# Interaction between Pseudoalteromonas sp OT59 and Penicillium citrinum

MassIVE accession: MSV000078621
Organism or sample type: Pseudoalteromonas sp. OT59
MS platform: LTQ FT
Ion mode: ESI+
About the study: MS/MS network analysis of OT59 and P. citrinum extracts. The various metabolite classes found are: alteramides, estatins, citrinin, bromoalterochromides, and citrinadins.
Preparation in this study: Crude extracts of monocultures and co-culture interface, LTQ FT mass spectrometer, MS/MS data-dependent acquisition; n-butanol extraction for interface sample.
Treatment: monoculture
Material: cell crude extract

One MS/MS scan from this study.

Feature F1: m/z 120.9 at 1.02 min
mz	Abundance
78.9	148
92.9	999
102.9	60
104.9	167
Reads as inorganic or metal-containing ion. (p = 0.65)
